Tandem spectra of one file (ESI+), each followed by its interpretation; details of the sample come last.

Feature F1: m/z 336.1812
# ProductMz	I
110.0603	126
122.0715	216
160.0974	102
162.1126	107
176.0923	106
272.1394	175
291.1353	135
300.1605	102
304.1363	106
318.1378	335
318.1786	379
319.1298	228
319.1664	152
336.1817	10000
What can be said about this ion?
Tentative composition C18H26NO5+. A better scan would help confirm this. (p = 0.86). Eluted at 0.6 min.
Peak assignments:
- 110.0603: C6H8NO+
- 160.0974: C7H14NO3+ (C11H12O2 lost)
- 162.1126: C7H16NO3+ (C11H10O2 lost)
- 176.0923: C7H14NO4+ (C11H12O lost)
- 300.1605: C18H22NO3+ (2 H2O lost)
- 336.1817: C18H26NO5+ precursor

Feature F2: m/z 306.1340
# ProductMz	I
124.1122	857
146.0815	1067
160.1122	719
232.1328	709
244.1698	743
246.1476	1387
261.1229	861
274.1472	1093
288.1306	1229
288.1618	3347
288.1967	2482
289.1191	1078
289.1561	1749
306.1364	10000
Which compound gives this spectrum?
By mass alone: 160.1122 C11H14N+, 146.0815 C6H12NO3+, 124.1122 C8H14N+. No confident formula. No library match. Eluted at 0.6 min.

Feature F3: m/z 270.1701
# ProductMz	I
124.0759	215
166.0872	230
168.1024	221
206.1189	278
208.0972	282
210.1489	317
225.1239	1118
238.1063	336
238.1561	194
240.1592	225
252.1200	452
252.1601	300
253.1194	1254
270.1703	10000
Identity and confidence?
Tentative composition C14H24NO4+. The call may need more than this one scan. Eluted at 2.6 min.

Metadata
Source given for the study: environmental samples
Mass spectrometer: Q Exactive
Study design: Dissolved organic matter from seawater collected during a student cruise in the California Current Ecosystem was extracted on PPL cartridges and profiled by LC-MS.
Extract: solid-phase extraction, PPL cartridge
Setting: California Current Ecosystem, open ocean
Material: seawater dissolved organic matter
Project: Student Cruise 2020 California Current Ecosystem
Tags: DOM, Ocean, CCE
Accession: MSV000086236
